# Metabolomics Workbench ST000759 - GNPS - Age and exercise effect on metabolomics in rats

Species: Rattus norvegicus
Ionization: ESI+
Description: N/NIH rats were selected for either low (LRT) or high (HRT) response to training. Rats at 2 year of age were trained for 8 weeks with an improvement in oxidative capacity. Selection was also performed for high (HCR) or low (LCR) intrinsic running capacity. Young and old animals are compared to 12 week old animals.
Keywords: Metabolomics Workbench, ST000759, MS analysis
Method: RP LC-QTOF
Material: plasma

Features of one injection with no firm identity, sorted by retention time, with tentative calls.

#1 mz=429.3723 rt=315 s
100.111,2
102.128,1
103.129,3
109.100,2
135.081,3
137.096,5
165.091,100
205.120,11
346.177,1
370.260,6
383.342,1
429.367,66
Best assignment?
Ranked ion formulas (unconfirmed): C29H49O2+ (50% of fragment height). Under C29H49O2+: main product ions: 165.091 C10H13O2+, 137.096 C9H13O+.

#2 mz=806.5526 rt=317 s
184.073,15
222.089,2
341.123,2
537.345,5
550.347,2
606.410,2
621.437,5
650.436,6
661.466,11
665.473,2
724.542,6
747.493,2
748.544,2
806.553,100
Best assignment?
Best ion formula, uncertain: C42H81NO11P+.
Assigned peaks: 184.073: C5H15NO4P+ | 222.089: C8H17NO4P+ | 341.123: C16H21O8+ | 806.553: C42H81NO11P+ (precursor)

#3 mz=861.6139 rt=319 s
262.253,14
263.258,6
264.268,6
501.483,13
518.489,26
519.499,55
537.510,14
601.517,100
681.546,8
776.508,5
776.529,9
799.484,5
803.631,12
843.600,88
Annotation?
Tentatively the lipid Hex2Cer 34:2;O2 (C46H85NO13, [M+H]+). The selected precursor is its M+1 isotope peak.

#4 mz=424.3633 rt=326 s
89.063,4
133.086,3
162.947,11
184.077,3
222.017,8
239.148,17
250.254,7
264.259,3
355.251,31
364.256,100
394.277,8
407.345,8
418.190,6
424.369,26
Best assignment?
Best ion formula, uncertain: C22H50NO6+. This spectrum alone may not be enough to confirm it. Much of the strong signal is not assigned to this ion.

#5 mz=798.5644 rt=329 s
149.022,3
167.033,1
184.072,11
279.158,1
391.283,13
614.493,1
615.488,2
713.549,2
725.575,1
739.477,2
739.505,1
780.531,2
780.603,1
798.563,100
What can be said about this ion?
Best ion formula, uncertain: C44H81NO9P+.
Assigned peaks: 184.072: C9H12O4+• | 279.158: C16H23O4+ | 391.283: C24H39O4+ | 615.488: C39H68O3P+ | 713.549: C41H78O7P+ (C3H3NO2 lost) | 780.531: C44H77O9P+• | 798.563: C44H81NO9P+ (precursor)

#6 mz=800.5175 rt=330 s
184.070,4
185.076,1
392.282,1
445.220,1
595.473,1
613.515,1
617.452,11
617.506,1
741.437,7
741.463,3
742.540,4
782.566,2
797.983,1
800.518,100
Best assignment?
Tentatively the lipid PC 36:6 (C44H76NO8P, [M+Na]+).

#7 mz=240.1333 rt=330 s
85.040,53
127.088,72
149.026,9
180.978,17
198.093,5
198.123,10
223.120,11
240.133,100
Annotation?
Mass differences fit C2H2O to 198.123. Small ions: 85.040 C3H5N2O+.

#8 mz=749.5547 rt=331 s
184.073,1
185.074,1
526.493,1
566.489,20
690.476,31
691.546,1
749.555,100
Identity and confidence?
Composition C41H79N2NaO6P+; not identified further.

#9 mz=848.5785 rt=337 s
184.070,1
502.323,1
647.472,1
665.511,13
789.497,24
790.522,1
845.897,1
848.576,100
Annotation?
Composition C46H84NNaO9P+; not identified further.

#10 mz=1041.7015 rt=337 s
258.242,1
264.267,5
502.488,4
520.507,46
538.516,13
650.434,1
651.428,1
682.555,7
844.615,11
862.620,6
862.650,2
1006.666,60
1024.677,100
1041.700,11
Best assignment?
Ion C52H101N2O18+, likely [M+NH4]+ of C52H97NO18; structure open.
Assigned peaks: 844.615: C46H86NO12+ | 1006.666: C52H96NO17+ (H2O + NH3 lost) | 1024.677: C52H98NO18+ (NH3 lost) | 1041.700: C52H101N2O18+ (precursor)
Chance of each structure for C52H97NO18 [M+NH4]+: 0.30 CCCCCCCCCCCCCC=CC(O)C(COC1OC(CO)C(OC2OC(CO)C(OC3OC(CO)C(O)C(O)C3O)C(O)C2O)C(O)C1O)NC(=O)CCCCCCCCCCCCCCC | 0.09 iGb3Cer d18:0/16:1, CCCCCCCCCC=CCCCCC(=O)NC(COC1OC(CO)C(OC2OC(CO)C(O)C(OC3OC(CO)C(O)C(O)C3O)C2O)C(O)C1O)C(O)CCCCCCCCCCCCCCC | 0.06 CCCCCCCCCCCCCC=CC(O)C(COC1OC(COC2OC(COC3OC(CO)C(O)C(O)C3O)C(O)C(O)C2O)C(O)C(O)C1O)NC(=O)CCCCCCCCCCCCCCC | 0.03 CCCCCCCCCCC=CCCCCCCCCCCCC(=O)NC(COC1OC(CO)C(OC2OC(CO)C(OC3OC(CO)C(O)C(O)C3O)C(O)C2O)C(O)C1O)C(O)CCCCCCC | 0.52 none of these

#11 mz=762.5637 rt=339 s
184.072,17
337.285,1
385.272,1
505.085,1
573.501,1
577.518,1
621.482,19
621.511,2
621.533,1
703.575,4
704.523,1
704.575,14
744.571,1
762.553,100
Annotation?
Best ion formula, uncertain: C41H81NO9P+.

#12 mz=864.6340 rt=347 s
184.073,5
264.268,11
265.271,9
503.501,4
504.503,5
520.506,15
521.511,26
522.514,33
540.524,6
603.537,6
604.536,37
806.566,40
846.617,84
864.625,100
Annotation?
Best ion formula, uncertain: C46H88NO13+. The selected precursor is its M+2 isotope peak.

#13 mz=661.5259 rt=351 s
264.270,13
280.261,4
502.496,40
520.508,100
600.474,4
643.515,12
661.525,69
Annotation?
Likely the lipid PE-Cer 34:1;O2 (C36H73N2O6P, [M+H]+).
Assigned peaks: 264.270: C18H34N+ | 520.508: C34H66NO2+ | 600.474: C34H67NO5P+ (C2H7NO lost) | 643.515: C36H72N2O5P+ (H2O lost) | 661.525: C36H74N2O6P+ (precursor)

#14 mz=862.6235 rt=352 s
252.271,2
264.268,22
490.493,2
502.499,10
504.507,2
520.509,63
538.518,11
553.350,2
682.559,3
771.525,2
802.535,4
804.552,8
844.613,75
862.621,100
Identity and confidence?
Tentatively the lipid Hex2Cer 34:1;O2 (C46H87NO13, [M+H]+).
Assigned peaks: 264.268: C18H34N+ | 502.499: C34H64NO+ | 520.509: C34H66NO2+ | 538.518: C34H68NO3+ | 804.552: C42H78NO13+ (C4H10 lost) | 844.613: C46H86NO12+ (H2O lost) | 862.621: C46H88NO13+ (precursor)

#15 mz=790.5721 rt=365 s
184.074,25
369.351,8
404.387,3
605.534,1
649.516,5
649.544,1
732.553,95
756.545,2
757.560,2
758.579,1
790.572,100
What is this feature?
Best ion formula, uncertain: C46H81NO7P+. This scan alone may not settle the call.

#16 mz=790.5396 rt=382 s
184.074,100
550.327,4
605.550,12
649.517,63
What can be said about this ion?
Best ion formula, uncertain: C45H77NO8P+.
Assigned peaks: 184.074: C5H15NO4P+ | 605.550: C39H73O4+

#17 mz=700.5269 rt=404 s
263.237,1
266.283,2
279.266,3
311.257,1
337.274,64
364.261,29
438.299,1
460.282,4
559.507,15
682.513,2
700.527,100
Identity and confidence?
Tentatively the lipid PE O-34:3 (C39H74NO7P, [M+H]+).
Assigned peaks: 337.274: C21H37O3+ | 364.261: C18H39NO4P+ | 460.282: C23H43NO6P+ | 559.507: C37H67O3+ | 700.527: C39H75NO7P+ (precursor)

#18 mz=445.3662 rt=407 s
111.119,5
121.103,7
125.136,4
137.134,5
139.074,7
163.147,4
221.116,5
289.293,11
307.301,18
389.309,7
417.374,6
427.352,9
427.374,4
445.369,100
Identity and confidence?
Composition C29H49O3+; not identified further. This scan alone may not settle the call.

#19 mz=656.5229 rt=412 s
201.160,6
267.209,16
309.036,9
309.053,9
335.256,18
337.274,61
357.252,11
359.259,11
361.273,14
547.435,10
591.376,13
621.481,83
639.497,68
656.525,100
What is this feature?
Composition C41H70NO5+; not identified further. This scan alone may not settle the call.
Assigned peaks: 337.274: C21H37O3+ | 359.259: C23H35O3+ | 361.273: C23H37O3+ | 547.435: C34H59O5+ | 639.497: C41H67O5+ (NH3 lost) | 656.525: C41H70NO5+ (precursor)

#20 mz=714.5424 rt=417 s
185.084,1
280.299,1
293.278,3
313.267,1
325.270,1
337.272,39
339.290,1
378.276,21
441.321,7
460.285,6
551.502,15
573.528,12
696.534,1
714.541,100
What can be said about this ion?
Composition C40H77NO7P+; not identified further.
Assigned peaks: 378.276: C19H41NO4P+ | 460.285: C23H43NO6P+ | 551.502: C35H67O4+ | 573.528: C38H69O3+ | 714.541: C40H77NO7P+ (precursor)

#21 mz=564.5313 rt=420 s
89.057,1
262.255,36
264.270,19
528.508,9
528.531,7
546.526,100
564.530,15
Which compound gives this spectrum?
Tentatively the lipid Cer 36:2;O2 (C36H69NO3, [M+H]+).
Assigned peaks: 262.255: C18H32N+ | 264.270: C18H34N+ | 546.526: C36H68NO2+ (H2O lost) | 564.530: C36H70NO3+ (precursor)

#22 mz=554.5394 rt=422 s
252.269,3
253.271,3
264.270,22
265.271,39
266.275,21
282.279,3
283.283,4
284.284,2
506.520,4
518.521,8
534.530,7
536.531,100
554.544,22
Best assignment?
Best ion formula, uncertain: C35H70NO3+. The selected precursor is its M+2 isotope peak.

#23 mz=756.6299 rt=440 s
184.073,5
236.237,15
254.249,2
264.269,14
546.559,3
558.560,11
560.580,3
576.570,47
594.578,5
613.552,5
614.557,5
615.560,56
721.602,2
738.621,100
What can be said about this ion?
Composition C44H86NO8+; not identified further.
Assigned peaks: 236.237: C16H30N+ | 264.269: C18H34N+ | 558.560: C38H72NO+ | 576.570: C38H74NO2+ | 615.560: C37H75O6+

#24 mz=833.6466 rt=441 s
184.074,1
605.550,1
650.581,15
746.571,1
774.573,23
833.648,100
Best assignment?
Composition C47H91N2NaO6P+; not identified further.

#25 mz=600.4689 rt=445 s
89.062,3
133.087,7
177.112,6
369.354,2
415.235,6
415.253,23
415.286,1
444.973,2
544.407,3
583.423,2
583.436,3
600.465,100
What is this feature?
Mass differences fit C4H8 to 544.407. Small ions: 133.087 C6H13O3+. Commonly read as 133.087 (polyethylene glycol unit), though other structures fit. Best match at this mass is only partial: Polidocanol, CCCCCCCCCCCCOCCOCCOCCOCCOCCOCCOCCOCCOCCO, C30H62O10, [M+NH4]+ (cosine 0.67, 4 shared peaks).

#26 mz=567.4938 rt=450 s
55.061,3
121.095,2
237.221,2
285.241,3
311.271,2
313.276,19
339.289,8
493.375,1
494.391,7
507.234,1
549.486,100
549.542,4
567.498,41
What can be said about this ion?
Ion C35H67O5+, likely [M+H]+ of C35H66O5; structure open.
Assigned peaks: 313.276: C19H37O3+ | 339.289: C21H39O3+ | 549.486: C35H65O4+ (H2O lost) | 567.498: C35H67O5+ (precursor)

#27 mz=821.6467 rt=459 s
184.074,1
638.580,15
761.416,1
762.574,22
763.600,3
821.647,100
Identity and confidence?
Composition C46H91N2NaO6P+; not identified further.

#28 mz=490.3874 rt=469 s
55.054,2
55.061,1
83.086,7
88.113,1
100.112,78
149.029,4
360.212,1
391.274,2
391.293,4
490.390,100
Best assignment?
Ion C30H52NO4+, likely [M+H]+ of C30H51NO4; structure open.
Assigned peaks: 83.086: C6H11+ | 100.112: C6H14N+ | 490.390: C30H52NO4+ (precursor)

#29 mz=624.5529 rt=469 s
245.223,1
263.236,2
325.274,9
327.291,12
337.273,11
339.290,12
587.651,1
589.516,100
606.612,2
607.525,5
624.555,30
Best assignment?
Composition C38H74NO5+; not identified further. This scan alone may not settle the call.
